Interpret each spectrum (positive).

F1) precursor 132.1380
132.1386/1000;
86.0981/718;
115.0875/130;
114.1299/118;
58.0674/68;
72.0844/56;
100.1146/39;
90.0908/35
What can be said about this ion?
Ion formula probably C7H18NO+. This spectrum alone may not be enough to confirm it. RT 3.9 min.

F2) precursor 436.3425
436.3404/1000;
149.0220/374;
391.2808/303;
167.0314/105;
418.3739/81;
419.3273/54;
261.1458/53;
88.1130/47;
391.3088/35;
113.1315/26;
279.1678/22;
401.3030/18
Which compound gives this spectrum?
Ion formula probably C26H46NO4+. This spectrum alone may not be enough to confirm it. RT 3.9 min.

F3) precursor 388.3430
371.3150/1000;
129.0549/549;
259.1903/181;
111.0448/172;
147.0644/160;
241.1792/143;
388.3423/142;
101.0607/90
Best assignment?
Likely Di(2-ethylhexyl) adipate, CCCCC(CC)COC(=O)CCCCC(=O)OCC(CC)CCCC (C22H42O4, [M+NH4]+). (p = 0.85). RT 4.2 min.
Fragment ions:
  388.3423 precursor
  371.3150 C22H43O4+ loss of NH3
  259.1903 C14H27O4+
  147.0644 C6H11O4+
  129.0549 C6H9O3+
  111.0448 C6H7O2+
Structure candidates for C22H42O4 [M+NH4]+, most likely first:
  Di(2-ethylhexyl) adipate, CCCCC(CC)COC(=O)CCCCC(=O)OCC(CC)CCCC 85%
  Dioctyl adipate, CCCCCCCCOC(=O)CCCCC(=O)OCCCCCCCC 7%
  none of these 8%

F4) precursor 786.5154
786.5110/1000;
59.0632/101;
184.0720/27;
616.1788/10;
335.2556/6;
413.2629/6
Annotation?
Ion formula probably C46H68N5O6+. This ion alone may not settle the call. RT 4.2 min.

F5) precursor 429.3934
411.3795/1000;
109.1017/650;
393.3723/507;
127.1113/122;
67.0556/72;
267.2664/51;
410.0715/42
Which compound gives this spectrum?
Composition C26H53O4+; not identified further. This ion alone may not settle the call. (p = 0.95). RT 4.5 min.
Fragment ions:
  393.3723 C26H49O2+ loss of 2 H2O
  267.2664 C18H35O+
  127.1113 C8H15O+
  109.1017 C8H13+

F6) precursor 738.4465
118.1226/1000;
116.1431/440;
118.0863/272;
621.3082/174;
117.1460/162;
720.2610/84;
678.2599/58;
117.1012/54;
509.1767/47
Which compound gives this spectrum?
By mass alone: 118.1226 C6H16NO+, 118.0863 C5H12NO2+, 117.1012 C5H13N2O+, 116.1431 C7H18N+. No confident formula. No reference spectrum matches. RT 4.7 min.

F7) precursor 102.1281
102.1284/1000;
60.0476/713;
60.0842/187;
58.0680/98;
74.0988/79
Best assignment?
Ion formula probably C6H16N+. RT 5.0 min.

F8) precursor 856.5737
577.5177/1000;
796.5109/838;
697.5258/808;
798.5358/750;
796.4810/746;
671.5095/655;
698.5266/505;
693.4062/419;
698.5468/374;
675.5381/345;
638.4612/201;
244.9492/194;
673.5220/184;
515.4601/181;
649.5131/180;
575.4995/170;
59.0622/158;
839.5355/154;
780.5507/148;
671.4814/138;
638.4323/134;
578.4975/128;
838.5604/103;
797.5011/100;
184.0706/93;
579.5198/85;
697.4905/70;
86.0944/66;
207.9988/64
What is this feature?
Tentatively the lipid Hex2Cer 32:1;O2 (C44H83NO13, [M+Na]+). This ion alone may not settle the call. (p = 0.51). RT 5.2 min.
Fragment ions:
  838.5604 C44H81NNaO12+ loss of H2O
  797.5011 C41H74NaO13+ loss of C3H9N
  780.5507 C40H78NO13+ loss of C4H5Na
  697.4905 C39H69O10+
  675.5381 C38H75O9+
  578.4975 C32H68NO7+

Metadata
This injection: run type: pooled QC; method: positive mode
Data set: Metabolomics Workbench ST000673 - GNPS - Lipidomics in (SIDS) Sudden Infant Death Syndrome
